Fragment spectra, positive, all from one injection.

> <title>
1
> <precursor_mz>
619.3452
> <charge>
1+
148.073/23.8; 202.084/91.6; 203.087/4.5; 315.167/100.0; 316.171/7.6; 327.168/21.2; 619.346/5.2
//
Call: [M+Na]+ of C33H48N4O6, probably Stercobilinogen, CCC1C(=O)NC(Cc2[nH]c(Cc3[nH]c(CC4NC(=O)C(C)C4CC)c(C)c3CCC(=O)O)c(CCC(=O)O)c2C)C1C. Elutes at 4.5 min.
Ranked candidates for C33H48N4O6 [M+Na]+: Stercobilinogen, CCC1C(=O)NC(Cc2[nH]c(Cc3[nH]c(CC4NC(=O)C(C)C4CC)c(C)c3CCC(=O)O)c(CCC(=O)O)c2C)C1C 0.77; none of these 0.23
Peak assignments: 619.346 C33H48N4NaO6+ (precursor); 202.084 C10H13NNaO2+; 148.073 C7H11NNaO+

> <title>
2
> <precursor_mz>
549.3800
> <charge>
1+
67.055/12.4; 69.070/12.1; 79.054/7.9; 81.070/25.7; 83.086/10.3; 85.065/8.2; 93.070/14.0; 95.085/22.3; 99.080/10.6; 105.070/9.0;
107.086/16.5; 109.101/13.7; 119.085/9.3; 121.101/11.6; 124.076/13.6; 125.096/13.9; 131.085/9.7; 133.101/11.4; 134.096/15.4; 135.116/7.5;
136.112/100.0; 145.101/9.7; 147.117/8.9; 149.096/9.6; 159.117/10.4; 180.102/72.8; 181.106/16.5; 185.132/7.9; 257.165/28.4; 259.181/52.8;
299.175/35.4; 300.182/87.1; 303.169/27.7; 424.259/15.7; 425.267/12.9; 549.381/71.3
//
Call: Low-mass fragments fit 159.117 C12H15+, 147.117 C11H15+, 145.101 C11H13+, 136.112 C9H14N+, 134.096 C9H12N+, 131.085 C10H11+, 119.085 C9H11+, 109.101 C8H13+, 107.086 C8H11+, 105.070 C8H9+, 95.085 C7H11+, 93.070 C7H9+, 83.086 C6H11+, 81.070 C6H9+, 79.054 C6H7+, 69.070 C5H9+, 67.055 C5H7+. Elutes at 4.5 min.

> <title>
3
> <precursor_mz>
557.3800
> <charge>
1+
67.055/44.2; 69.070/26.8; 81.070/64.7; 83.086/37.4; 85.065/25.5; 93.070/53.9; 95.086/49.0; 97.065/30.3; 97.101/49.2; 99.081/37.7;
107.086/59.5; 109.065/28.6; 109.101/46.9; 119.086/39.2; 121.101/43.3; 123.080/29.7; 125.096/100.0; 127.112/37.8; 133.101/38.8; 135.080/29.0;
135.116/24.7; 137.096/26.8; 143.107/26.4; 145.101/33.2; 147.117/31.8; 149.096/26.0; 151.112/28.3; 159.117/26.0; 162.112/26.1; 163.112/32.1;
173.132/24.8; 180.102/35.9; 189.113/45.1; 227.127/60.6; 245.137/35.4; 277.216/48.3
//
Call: Low-mass fragments fit 173.132 C13H17+, 159.117 C12H15+, 147.117 C11H15+, 145.101 C11H13+, 119.086 C9H11+, 109.101 C8H13+, 107.086 C8H11+, 97.101 C7H13+, 95.086 C7H11+, 93.070 C7H9+, 83.086 C6H11+, 81.070 C6H9+, 69.070 C5H9+, 67.055 C5H7+. Candidate ion formulas, none certain: C29H53N2O8+ 0.17; C34H53O6+ 0.10. Elutes at 4.5 min.

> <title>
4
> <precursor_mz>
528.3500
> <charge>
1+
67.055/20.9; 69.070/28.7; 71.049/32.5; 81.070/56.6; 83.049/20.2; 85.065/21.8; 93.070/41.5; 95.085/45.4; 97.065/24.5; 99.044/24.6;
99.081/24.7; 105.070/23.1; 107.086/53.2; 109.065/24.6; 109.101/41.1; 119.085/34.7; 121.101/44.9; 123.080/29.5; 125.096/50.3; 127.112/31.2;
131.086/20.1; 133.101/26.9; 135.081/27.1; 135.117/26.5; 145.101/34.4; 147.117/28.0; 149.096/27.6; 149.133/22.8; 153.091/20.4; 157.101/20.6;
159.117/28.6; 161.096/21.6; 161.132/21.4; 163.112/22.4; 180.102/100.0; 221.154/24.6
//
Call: Ion formula probably C28H50NO8+. This scan alone may not settle the call. Elutes at 4.5 min.
Peak assignments: 221.154 C14H21O2+; 180.102 C10H14NO2+; 163.112 C11H15O+; 161.132 C12H17+; 161.096 C11H13O+; 159.117 C12H15+; 157.101 C12H13+; 153.091 C9H13O2+; 149.133 C11H17+; 149.096 C10H13O+; 147.117 C11H15+; 145.101 C11H13+; 135.081 C9H11O+; 131.086 C10H11+; 127.112 C8H15O+; 125.096 C8H13O+; 123.080 C8H11O+; 119.085 C9H11+; 109.101 C8H13+; 109.065 C7H9O+; 107.086 C8H11+; 105.070 C8H9+; 99.081 C6H11O+; 99.044 C5H7O2+; 97.065 C6H9O+; 95.085 C7H11+; 93.070 C7H9+; 85.065 C5H9O+; 83.049 C5H7O+; 81.070 C6H9+; 71.049 C4H7O+; 69.070 C5H9+; 67.055 C5H7+

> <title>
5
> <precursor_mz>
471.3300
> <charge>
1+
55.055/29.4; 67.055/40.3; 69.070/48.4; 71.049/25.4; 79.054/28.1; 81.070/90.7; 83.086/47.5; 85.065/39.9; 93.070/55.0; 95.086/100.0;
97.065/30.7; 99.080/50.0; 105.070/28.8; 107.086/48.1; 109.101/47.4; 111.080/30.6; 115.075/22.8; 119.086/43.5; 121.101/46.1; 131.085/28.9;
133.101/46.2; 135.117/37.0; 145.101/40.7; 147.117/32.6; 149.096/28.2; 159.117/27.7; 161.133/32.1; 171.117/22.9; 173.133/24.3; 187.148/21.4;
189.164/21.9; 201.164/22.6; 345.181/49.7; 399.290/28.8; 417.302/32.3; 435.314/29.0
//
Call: Ion formula probably C24H48NaO7+. This ion alone may not settle the call. Elutes at 4.5 min.
Peak assignments: 201.164 C15H21+; 189.164 C14H21+; 187.148 C14H19+; 173.133 C13H17+; 171.117 C13H15+; 161.133 C12H17+; 159.117 C12H15+; 149.096 C10H13O+; 147.117 C11H15+; 145.101 C11H13+; 131.085 C10H11+; 119.086 C9H11+; 115.075 C6H11O2+; 111.080 C7H11O+; 109.101 C8H13+; 107.086 C8H11+; 105.070 C8H9+; 99.080 C6H11O+; 97.065 C6H9O+; 95.086 C7H11+; 93.070 C7H9+; 85.065 C5H9O+; 83.086 C6H11+; 81.070 C6H9+; 79.054 C6H7+; 71.049 C4H7O+; 69.070 C5H9+; 67.055 C5H7+; 55.055 C4H7+

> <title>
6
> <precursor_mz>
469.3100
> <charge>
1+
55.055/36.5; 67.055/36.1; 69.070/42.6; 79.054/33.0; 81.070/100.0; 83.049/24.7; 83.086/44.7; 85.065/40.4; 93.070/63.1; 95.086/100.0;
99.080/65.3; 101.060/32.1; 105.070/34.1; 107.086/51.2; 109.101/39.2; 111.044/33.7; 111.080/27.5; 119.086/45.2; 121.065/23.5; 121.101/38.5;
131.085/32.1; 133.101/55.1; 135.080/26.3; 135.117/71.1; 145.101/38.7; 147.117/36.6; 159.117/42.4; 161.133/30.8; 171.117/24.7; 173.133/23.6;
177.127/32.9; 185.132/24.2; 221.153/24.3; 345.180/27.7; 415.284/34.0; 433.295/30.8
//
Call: Low-mass fragments fit 173.133 C13H17+, 171.117 C13H15+, 161.133 C12H17+, 159.117 C12H15+, 147.117 C11H15+, 145.101 C11H13+, 131.085 C10H11+, 119.086 C9H11+, 109.101 C8H13+, 107.086 C8H11+, 105.070 C8H9+, 95.086 C7H11+, 93.070 C7H9+, 83.086 C6H11+, 81.070 C6H9+, 79.054 C6H7+, 69.070 C5H9+, 67.055 C5H7+, 55.055 C4H7+. Candidate ion formulas, none certain: C33H41O2+ 0.44. Elutes at 4.5 min.

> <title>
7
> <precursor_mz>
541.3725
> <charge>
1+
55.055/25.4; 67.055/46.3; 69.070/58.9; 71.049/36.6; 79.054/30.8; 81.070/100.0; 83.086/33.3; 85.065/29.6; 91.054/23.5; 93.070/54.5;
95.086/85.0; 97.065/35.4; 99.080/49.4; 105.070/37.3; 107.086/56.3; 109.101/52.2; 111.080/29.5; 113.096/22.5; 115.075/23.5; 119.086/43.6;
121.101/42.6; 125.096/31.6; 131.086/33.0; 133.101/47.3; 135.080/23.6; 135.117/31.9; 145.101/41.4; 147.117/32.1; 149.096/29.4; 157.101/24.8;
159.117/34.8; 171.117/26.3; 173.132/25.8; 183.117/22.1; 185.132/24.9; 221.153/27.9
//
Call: Candidate ion formulas, none certain: C30H53O8+ 0.51. The first would be C30H52O8 as [M+H]+. Under C30H53O8+: assigned ions: 221.153 C14H21O2+, 185.132 C14H17+, 183.117 C14H15+, 173.132 C13H17+, 171.117 C13H15+, 159.117 C12H15+, 157.101 C12H13+, 149.096 C10H13O+, 147.117 C11H15+, 145.101 C11H13+, 135.080 C9H11O+, 131.086 C10H11+, 125.096 C8H13O+, 119.086 C9H11+, 115.075 C6H11O2+, 113.096 C7H13O+, 111.080 C7H11O+, 109.101 C8H13+, 107.086 C8H11+, 105.070 C8H9+, 99.080 C6H11O+, 97.065 C6H9O+, 95.086 C7H11+, 93.070 C7H9+, 91.054 C7H7+, 85.065 C5H9O+, 83.086 C6H11+, 81.070 C6H9+, 79.054 C6H7+, 71.049 C4H7O+, 69.070 C5H9+, 67.055 C5H7+, 55.055 C4H7+. Elutes at 4.5 min.

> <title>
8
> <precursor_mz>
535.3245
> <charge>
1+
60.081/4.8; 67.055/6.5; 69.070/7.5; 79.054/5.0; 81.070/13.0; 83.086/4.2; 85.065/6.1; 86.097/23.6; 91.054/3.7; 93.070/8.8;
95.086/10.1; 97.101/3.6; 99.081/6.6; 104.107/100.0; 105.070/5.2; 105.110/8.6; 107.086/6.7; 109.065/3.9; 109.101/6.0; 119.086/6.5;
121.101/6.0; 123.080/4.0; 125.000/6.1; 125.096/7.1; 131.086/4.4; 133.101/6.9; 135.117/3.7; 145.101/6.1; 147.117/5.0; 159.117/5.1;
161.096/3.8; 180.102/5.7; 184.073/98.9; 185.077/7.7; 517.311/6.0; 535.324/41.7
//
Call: Low-mass fragments fit 159.117 C12H15+, 147.117 C11H15+, 145.101 C11H13+, 119.086 C9H11+, 109.101 C8H13+, 107.086 C8H11+, 105.070 C8H9+, 104.107 C5H14NO+, 95.086 C7H11+, 93.070 C7H9+, 86.097 C5H12N+, 81.070 C6H9+, 79.054 C6H7+, 69.070 C5H9+, 67.055 C5H7+. Elutes at 4.6 min.

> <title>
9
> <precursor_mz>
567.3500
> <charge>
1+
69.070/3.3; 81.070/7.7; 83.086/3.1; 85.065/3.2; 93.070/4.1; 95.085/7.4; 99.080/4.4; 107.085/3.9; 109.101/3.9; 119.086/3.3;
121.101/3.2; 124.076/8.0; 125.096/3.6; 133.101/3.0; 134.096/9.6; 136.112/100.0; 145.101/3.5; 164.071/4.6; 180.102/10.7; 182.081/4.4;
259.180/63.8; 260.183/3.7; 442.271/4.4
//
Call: Low-mass fragments fit 136.112 C9H14N+, 134.096 C9H12N+, 95.085 C7H11+, 81.070 C6H9+. Elutes at 4.6 min.

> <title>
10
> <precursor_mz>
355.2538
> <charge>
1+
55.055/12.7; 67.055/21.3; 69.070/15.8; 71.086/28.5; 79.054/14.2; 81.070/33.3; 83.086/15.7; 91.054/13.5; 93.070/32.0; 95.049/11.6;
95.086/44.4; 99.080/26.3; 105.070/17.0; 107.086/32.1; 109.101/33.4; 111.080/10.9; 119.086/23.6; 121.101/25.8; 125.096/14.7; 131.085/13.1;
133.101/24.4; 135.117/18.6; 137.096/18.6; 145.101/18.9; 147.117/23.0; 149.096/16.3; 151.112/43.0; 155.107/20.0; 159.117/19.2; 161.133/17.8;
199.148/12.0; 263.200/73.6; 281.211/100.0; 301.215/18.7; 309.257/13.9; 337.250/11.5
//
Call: Low-mass fragments fit 147.117 C11H15+, 145.101 C11H13+, 131.085 C10H11+, 119.086 C9H11+, 109.101 C8H13+, 107.086 C8H11+, 105.070 C8H9+, 95.086 C7H11+, 93.070 C7H9+, 91.054 C7H7+, 83.086 C6H11+, 81.070 C6H9+, 79.054 C6H7+, 71.086 C5H11+, 69.070 C5H9+, 67.055 C5H7+, 55.055 C4H7+. Elutes at 4.6 min.

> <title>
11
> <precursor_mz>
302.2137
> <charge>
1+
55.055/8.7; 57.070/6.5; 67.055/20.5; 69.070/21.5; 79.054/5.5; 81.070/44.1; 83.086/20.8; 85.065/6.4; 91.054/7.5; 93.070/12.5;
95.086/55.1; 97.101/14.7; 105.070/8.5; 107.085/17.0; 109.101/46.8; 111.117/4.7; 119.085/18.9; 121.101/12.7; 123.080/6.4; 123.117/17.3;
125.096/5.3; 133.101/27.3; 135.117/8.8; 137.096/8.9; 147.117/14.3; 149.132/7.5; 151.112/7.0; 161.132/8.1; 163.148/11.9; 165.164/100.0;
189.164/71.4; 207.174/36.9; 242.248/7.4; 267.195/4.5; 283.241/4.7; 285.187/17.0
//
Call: Ion formula probably C16H32NO2S+. Elutes at 4.6 min.
Peak assignments: 285.187 C16H29O2S+; 242.248 C15H32NO+; 207.174 C14H23O+; 189.164 C14H21+; 165.164 C12H21+; 163.148 C12H19+; 161.132 C12H17+; 151.112 C10H15O+; 149.132 C11H17+; 147.117 C11H15+; 137.096 C9H13O+; 125.096 C8H13O+; 123.117 C9H15+; 123.080 C8H11O+; 119.085 C9H11+; 111.117 C8H15+; 109.101 C8H13+; 107.085 C8H11+; 105.070 C8H9+; 97.101 C7H13+; 95.086 C7H11+; 93.070 C7H9+; 91.054 C7H7+; 85.065 C5H9O+; 83.086 C6H11+; 81.070 C6H9+; 79.054 C6H7+; 69.070 C5H9+; 67.055 C5H7+; 57.070 C4H9+; 55.055 C4H7+

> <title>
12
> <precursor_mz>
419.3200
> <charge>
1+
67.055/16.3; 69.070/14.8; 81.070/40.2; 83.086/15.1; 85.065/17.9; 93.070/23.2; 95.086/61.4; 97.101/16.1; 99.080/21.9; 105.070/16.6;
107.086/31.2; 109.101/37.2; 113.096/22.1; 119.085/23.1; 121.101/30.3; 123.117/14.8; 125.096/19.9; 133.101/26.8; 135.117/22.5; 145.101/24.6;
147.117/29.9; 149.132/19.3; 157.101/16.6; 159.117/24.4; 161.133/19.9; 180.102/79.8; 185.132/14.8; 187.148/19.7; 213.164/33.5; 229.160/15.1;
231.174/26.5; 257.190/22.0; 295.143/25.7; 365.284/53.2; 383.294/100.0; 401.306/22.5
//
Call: Low-mass fragments fit 161.133 C12H17+, 159.117 C12H15+, 157.101 C12H13+, 149.132 C11H17+, 147.117 C11H15+, 145.101 C11H13+, 123.117 C9H15+, 119.085 C9H11+, 109.101 C8H13+, 107.086 C8H11+, 105.070 C8H9+, 97.101 C7H13+, 95.086 C7H11+, 93.070 C7H9+, 83.086 C6H11+, 81.070 C6H9+, 69.070 C5H9+, 67.055 C5H7+. Elutes at 4.6 min.

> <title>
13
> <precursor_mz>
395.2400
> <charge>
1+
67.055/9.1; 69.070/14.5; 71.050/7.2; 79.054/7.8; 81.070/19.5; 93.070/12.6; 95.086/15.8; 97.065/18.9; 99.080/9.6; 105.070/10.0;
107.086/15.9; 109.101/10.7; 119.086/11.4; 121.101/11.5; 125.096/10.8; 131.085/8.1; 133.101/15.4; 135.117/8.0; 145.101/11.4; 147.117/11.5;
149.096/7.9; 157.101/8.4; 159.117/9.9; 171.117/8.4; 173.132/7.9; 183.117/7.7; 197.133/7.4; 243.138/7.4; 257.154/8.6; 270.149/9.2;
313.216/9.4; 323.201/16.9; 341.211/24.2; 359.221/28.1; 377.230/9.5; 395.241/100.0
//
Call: Likely formula C20H36O6 ([M+Na]+, ion C20H36NaO6+). This scan alone may not settle the call. Elutes at 4.6 min.
Peak assignments: 395.241 C20H36NaO6+ (precursor); 377.230 C20H34NaO5+; 257.154 C17H21O2+; 197.133 C15H17+; 183.117 C14H15+; 173.132 C13H17+; 171.117 C13H15+; 159.117 C12H15+; 157.101 C12H13+; 149.096 C10H13O+; 147.117 C11H15+; 145.101 C11H13+; 131.085 C10H11+; 125.096 C8H13O+; 119.086 C9H11+; 109.101 C8H13+; 107.086 C8H11+; 105.070 C8H9+; 99.080 C6H11O+; 97.065 C6H9O+; 95.086 C7H11+; 93.070 C7H9+; 81.070 C6H9+; 79.054 C6H7+; 71.050 C4H7O+; 69.070 C5H9+; 67.055 C5H7+

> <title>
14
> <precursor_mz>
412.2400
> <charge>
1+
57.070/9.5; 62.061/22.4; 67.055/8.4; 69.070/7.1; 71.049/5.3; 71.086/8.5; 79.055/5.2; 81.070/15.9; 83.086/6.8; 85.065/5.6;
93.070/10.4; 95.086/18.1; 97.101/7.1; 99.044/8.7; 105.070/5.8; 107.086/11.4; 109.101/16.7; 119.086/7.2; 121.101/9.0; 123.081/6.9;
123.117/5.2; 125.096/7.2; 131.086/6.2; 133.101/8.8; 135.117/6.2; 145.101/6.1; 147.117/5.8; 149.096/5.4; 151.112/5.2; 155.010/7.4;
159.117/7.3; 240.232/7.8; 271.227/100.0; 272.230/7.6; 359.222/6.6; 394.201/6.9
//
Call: Low-mass fragments fit 159.117 C12H15+, 147.117 C11H15+, 145.101 C11H13+, 131.086 C10H11+, 123.117 C9H15+, 119.086 C9H11+, 109.101 C8H13+, 107.086 C8H11+, 105.070 C8H9+, 97.101 C7H13+, 95.086 C7H11+, 93.070 C7H9+, 83.086 C6H11+, 81.070 C6H9+, 79.055 C6H7+, 71.086 C5H11+, 71.049 C4H7O+, 69.070 C5H9+, 67.055 C5H7+, 62.061 C2H8NO+, 57.070 C4H9+. Elutes at 4.6 min.

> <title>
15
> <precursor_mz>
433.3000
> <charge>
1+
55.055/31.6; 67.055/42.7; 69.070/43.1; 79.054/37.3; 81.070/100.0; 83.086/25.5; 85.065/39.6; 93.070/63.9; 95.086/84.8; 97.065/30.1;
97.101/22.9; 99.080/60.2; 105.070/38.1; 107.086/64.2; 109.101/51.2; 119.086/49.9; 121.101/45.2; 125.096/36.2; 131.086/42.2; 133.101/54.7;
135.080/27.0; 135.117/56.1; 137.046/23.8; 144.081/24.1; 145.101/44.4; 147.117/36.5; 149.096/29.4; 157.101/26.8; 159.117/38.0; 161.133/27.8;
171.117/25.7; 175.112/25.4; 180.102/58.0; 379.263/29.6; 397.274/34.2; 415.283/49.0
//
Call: Low-mass fragments fit 171.117 C13H15+, 161.133 C12H17+, 159.117 C12H15+, 157.101 C12H13+, 147.117 C11H15+, 145.101 C11H13+, 144.081 C10H10N+, 131.086 C10H11+, 119.086 C9H11+, 109.101 C8H13+, 107.086 C8H11+, 105.070 C8H9+, 97.101 C7H13+, 95.086 C7H11+, 93.070 C7H9+, 83.086 C6H11+, 81.070 C6H9+, 79.054 C6H7+, 69.070 C5H9+, 67.055 C5H7+, 55.055 C4H7+. Elutes at 4.6 min.

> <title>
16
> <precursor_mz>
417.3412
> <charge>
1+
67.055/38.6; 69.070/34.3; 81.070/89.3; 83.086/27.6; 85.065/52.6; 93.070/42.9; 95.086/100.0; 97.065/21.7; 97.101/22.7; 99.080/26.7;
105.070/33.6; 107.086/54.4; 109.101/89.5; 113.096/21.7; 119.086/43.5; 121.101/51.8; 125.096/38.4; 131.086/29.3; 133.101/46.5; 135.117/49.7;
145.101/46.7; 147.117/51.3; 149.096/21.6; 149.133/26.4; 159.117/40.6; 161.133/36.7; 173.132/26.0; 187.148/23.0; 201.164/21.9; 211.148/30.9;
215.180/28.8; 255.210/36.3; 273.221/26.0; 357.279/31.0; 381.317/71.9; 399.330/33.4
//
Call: Losses from the precursor: H2O to 399.330. Low-mass fragments fit 173.132 C13H17+, 161.133 C12H17+, 159.117 C12H15+, 149.133 C11H17+, 147.117 C11H15+, 145.101 C11H13+, 131.086 C10H11+, 119.086 C9H11+, 109.101 C8H13+, 107.086 C8H11+, 105.070 C8H9+, 97.101 C7H13+, 95.086 C7H11+, 93.070 C7H9+, 83.086 C6H11+, 81.070 C6H9+, 69.070 C5H9+, 67.055 C5H7+. Candidate ion formulas, none certain: C24H49O3S+ 0.10. Elutes at 4.6 min.

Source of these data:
Organism or sample type: Homo sapiens
Acquired on: Q Exactive
Extract: ethanol-water (9:1)
Clinical group: healthy
Material: feces
Method: C18 positive ESI, Q Exactive
Data set: Amerindians UrbanizationGradient
